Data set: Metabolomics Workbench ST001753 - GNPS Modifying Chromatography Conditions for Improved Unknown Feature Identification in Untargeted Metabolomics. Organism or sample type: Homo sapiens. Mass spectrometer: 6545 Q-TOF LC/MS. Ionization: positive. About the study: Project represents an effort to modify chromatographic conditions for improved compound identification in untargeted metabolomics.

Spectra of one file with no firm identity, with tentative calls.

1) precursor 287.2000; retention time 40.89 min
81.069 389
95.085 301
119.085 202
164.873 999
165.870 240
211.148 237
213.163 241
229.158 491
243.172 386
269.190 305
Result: Mass differences fit H2O to 269.190. Small ions: 119.085 C9H11+.

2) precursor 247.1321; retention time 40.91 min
57.070 298 C4H9+
81.070 263 C6H9+
83.049 881 C5H7O+
107.086 552 C8H11+
128.869 261
135.080 766 C9H11O+
156.866 435
163.073 276
172.861 999
187.111 335 C13H15O+ (C2H4O2 lost)
Result: Ion formula C15H19O3+; adduct and structure open. Confidence 0.94.

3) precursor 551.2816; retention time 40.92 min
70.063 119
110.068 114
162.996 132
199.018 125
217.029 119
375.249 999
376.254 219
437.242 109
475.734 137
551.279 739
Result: Mass differences fit C6H8O6 to 375.249.

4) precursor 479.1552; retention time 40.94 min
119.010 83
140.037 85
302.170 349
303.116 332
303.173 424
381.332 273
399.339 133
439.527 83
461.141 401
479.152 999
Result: No confident match or formula.

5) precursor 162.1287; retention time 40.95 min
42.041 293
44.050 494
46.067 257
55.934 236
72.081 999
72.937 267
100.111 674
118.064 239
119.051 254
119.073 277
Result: Small ions: 100.111 C6H14N+, 44.050 C2H6N+.

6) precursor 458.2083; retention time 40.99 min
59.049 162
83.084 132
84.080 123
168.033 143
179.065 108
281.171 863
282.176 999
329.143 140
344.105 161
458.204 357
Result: Mass differences fit C6H8O6 to 282.176. Small ions: 84.080 C5H10N+, 59.049 C3H7O+.

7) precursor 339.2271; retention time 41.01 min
60.081 487 C3H10N+
85.028 999 C4H5O2+
86.033 236
93.068 309
121.100 215 C9H13+
125.060 168 C7H9O2+
165.102 164 C9H13N2O+
257.179 164
295.069 179
321.164 258
Result: Ion formula probably C18H31N2O4+. Confidence 0.57.

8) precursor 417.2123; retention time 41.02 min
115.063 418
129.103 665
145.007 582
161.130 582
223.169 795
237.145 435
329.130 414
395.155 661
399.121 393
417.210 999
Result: Small ions: 129.103 C6H13N2O+.

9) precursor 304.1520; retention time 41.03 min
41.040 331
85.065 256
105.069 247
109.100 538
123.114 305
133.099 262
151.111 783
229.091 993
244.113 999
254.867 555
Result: Small ions: 85.065 C5H9O+, 41.040 C3H5+.

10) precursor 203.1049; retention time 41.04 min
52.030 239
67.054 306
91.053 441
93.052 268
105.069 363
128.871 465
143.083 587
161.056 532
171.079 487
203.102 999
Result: Mass differences fit CH4O to 171.079, C2H4O2 to 143.083. Small ions: 105.069 C8H9+, 67.054 C5H7+.

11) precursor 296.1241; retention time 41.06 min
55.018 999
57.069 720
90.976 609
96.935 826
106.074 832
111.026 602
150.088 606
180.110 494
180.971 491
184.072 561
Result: Small ions: 57.069 C4H9+, 55.018 C3H3O+.

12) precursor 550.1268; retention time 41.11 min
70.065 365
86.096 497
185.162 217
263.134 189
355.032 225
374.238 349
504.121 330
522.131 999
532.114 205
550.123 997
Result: Mass differences fit H2O to 532.114, CO to 522.131, CH2O2 to 504.121. Small ions: 86.096 C5H12N+, 70.065 C4H8N+. Often a marker: 86.096 (leucine or isoleucine immonium), 70.065 (proline immonium); isomers are possible.

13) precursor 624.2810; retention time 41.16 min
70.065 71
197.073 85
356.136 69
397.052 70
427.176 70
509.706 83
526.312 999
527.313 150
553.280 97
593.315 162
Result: Small ions: 70.065 C4H8N+.

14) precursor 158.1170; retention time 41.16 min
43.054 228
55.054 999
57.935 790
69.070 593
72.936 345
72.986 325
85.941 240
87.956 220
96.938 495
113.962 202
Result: Ion formula C8H16NO2+; adduct and structure open. Some main peaks are unassigned, so the spectrum may be mixed.

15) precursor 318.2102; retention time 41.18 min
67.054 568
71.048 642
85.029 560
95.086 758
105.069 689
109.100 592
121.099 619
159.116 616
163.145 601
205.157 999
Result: Small ions: 95.086 C7H11+, 85.029 C4H5O2+. Candidate ion formulas, none certain: C16H32NO3S+ (73% of fragment height).
